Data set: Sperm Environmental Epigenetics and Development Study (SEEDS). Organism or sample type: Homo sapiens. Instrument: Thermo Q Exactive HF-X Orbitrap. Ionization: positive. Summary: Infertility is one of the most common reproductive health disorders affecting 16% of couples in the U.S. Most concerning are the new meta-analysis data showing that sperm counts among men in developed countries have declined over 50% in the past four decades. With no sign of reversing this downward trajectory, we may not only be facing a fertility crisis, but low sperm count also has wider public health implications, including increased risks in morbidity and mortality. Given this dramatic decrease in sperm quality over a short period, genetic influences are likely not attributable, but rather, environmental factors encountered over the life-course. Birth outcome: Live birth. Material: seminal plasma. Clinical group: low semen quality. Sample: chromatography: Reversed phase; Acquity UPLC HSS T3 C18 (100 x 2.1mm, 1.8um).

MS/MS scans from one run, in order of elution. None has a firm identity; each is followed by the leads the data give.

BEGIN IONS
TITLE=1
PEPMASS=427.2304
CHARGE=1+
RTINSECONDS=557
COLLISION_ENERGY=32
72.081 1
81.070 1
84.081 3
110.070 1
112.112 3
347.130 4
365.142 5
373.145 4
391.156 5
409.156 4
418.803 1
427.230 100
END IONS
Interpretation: By mass alone: 112.112 C7H14N+, 84.081 C5H10N+, 81.070 C6H9+, 72.081 C4H10N+. Possible markers: 84.081 (lysine or pipecolate immonium). The spectrum may be mixed.

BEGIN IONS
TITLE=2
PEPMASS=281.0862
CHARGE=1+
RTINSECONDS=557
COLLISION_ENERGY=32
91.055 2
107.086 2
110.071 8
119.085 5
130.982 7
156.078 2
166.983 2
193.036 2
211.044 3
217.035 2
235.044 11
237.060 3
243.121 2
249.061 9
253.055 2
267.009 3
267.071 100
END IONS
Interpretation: Precursor loses C2H6O to 235.044. By mass alone: 110.071 C5H8N3+.

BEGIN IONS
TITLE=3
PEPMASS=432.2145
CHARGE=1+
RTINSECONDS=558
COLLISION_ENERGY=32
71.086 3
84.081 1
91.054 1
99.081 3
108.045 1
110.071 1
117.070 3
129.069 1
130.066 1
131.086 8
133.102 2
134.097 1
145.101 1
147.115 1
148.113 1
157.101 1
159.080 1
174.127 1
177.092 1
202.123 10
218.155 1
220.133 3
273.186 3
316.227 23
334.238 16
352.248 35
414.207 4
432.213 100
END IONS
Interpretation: Tentative composition C20H35NO7P+.
Peak assignments: 432.213 C20H35NO7P+ (precursor) | 352.248 C20H34NO4+ (HPO3 lost) | 334.238 C20H32NO3+ (H3PO4 lost) | 273.186 C18H25O2+ (C2H10NO5P lost) | 220.133 C13H18NO2+ | 202.123 C13H16NO+ | 174.127 C12H16N+ | 133.102 C10H13+ | 131.086 C10H11+ | 117.070 C9H9+ | 99.081 C6H11O+ | 71.086 C5H11+

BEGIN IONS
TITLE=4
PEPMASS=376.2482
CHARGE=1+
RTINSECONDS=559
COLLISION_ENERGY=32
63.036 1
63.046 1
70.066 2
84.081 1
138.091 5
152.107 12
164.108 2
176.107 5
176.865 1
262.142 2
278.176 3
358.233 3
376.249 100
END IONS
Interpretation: Tentative composition C22H34NO4+.
Possible structures for C22H33NO4 [M+H]+ (probability): O=C(O)CCCCCCN1C(=O)CCCC1CCC(O)Cc1ccccc1: 0.13 | Neotuberostemonine, CCC1C2CCCCN3C(C4CC(C)C(=O)O4)CC(C4C(C)C(=O)OC14)C23: 0.07 | C=CC1OC2C3=C(C)CCC(O)(C3)CC3C(C)(CCC4OCC43NC)C2O1: 0.07 | other: 0.73
Peak assignments: 376.249 C22H34NO4+ (precursor) | 278.176 C16H24NO3+ (C6H10O lost) | 176.107 C11H14NO+ | 164.108 C10H14NO+ | 152.107 C9H14NO+ | 138.091 C8H12NO+ | 84.081 C5H10N+ | 70.066 C4H8N+

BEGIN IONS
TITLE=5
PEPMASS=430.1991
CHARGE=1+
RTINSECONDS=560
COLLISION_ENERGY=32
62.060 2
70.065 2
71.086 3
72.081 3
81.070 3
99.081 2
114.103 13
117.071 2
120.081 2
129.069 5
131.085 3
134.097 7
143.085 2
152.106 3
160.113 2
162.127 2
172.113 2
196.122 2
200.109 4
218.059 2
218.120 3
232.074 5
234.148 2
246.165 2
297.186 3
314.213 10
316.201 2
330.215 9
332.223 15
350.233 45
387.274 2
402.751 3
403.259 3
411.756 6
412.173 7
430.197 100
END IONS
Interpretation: Precursor loses HPO3 to 350.233, H3PO4 to 332.223. By mass alone: 131.085 C10H11+, 120.081 C8H10N+, 114.103 C5H12N3+, 99.081 C6H11O+, 81.070 C6H9+, 72.081 C4H10N+, 71.086 C5H11+.

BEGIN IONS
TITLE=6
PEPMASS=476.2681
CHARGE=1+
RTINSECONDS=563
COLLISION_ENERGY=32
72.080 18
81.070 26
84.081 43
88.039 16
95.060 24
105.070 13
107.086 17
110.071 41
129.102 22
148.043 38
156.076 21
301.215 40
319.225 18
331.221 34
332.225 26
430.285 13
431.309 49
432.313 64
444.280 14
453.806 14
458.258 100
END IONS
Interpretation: Composition C23H42NO7S+; not identified further. This scan alone may not settle the call.

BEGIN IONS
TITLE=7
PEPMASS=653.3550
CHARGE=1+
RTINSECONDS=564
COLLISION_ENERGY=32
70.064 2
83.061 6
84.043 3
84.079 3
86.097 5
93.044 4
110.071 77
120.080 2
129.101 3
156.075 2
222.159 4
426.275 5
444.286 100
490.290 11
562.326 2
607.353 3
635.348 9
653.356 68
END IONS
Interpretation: By mass alone: 110.071 C5H8N3+, 86.097 C5H12N+, 83.061 C4H7N2+. Possible markers: 110.071 (histidine immonium).

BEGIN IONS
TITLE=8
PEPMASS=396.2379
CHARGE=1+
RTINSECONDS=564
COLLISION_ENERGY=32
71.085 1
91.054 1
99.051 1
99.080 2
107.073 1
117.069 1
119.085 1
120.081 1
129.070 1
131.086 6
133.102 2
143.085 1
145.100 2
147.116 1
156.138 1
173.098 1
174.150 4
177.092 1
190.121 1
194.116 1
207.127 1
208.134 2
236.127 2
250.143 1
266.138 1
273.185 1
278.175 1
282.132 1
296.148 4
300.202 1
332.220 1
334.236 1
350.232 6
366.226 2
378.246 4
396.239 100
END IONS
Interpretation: Tentative composition C21H34NO6+.
Possible structures (probability): Decipienolide B, C=C1C(OC(=O)C(C)(C)C(C)O)CC2CC1C21COC2(CC(C)C(=O)O2)C1 as [M+NH4]+: 0.14 | CCC1=CC2C(C1)CC2(CNC(=O)OC(OC(=O)C(C)C)C(C)C)CC(=O)O as [M+H]+: 0.03 | other: 0.83
Peak assignments: 396.239 C21H34NO6+ (precursor) | 350.232 C20H32NO4+ (CH2O2 lost) | 278.175 C16H24NO3+ (C5H10O3 lost) | 273.185 C18H25O2+ (C3H9NO4 lost) | 266.138 C14H20NO4+ (C7H14O2 lost) | 208.134 C12H18NO2+ (C9H16O4 lost) | 177.092 C11H13O2+ | 174.150 C9H20NO2+ | 156.138 C9H18NO+ | 147.116 C11H15+ | 143.085 C11H11+ | 133.102 C10H13+ | 131.086 C10H11+ | 129.070 C10H9+ | 120.081 C8H10N+ | 119.085 C9H11+ | 117.069 C9H9+ | 107.073 C7H9N+• | 99.080 C6H11O+ | 91.054 C7H7+ | 71.085 C5H11+
